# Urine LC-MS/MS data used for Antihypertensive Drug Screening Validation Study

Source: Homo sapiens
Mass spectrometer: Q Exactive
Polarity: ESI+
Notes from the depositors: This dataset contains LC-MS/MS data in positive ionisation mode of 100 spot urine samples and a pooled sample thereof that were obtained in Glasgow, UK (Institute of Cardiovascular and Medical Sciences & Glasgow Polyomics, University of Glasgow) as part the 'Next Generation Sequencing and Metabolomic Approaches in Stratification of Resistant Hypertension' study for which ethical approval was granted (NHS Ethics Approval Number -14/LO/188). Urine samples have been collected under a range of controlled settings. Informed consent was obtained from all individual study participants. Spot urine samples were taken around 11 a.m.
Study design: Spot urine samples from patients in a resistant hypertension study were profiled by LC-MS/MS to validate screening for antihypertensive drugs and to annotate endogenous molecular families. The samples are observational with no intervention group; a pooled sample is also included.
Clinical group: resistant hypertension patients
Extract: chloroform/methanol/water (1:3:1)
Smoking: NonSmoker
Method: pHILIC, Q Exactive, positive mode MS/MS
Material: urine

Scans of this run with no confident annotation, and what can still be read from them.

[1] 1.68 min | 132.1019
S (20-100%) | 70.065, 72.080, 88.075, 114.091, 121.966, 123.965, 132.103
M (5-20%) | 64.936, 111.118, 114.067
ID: Low-mass fragments fit 114.091 C6H12NO+, 88.075 C4H10NO+, 72.080 C4H10N+, 70.065 C4H8N+. No formula scored well. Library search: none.

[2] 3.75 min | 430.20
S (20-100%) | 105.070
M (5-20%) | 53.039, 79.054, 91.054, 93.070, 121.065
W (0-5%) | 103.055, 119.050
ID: Low-mass fragments fit 121.065 C8H9O+, 105.070 C8H9+, 93.070 C7H9+, 91.054 C7H7+, 79.054 C6H7+, 53.039 C4H5+. No formula scored well. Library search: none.

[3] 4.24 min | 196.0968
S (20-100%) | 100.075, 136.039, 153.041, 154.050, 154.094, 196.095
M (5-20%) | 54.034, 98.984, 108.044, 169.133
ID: Low-mass fragments fit 154.050 C7H8NO3+, 108.044 C6H6NO+, 100.075 C5H10NO+, 54.034 C3H4N+. No formula scored well. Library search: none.

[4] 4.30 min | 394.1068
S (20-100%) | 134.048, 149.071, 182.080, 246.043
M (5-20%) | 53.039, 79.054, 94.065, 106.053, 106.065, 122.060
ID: Low-mass fragments fit 122.060 C7H8NO+, 106.065 C7H8N+, 94.065 C6H8N+, 79.054 C6H7+, 53.039 C4H5+. No formula scored well. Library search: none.

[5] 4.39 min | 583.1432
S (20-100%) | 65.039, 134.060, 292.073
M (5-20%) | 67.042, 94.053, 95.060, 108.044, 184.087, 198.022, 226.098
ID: The ion at 292.073 would be the monomer if this is a proton-bound dimer. Low-mass fragments fit 134.060 C8H8NO+, 108.044 C6H6NO+, 95.060 C5H7N2+, 65.039 C5H5+. No formula scored well. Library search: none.

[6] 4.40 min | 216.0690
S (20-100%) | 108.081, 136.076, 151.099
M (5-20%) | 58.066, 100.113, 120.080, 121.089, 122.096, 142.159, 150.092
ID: Low-mass fragments fit 150.092 C9H12NO+, 136.076 C8H10NO+, 108.081 C7H10N+. No formula scored well. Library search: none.

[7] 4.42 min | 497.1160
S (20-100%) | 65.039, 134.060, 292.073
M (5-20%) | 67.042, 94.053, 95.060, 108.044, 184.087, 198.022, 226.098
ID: Low-mass fragments fit 134.060 C8H8NO+, 108.044 C6H6NO+, 95.060 C5H7N2+, 65.039 C5H5+. No formula scored well. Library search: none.

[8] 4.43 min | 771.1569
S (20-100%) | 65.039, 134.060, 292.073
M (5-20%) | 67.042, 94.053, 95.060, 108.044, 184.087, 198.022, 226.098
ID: Low-mass fragments fit 134.060 C8H8NO+, 108.044 C6H6NO+, 95.060 C5H7N2+, 65.039 C5H5+. No formula scored well. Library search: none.
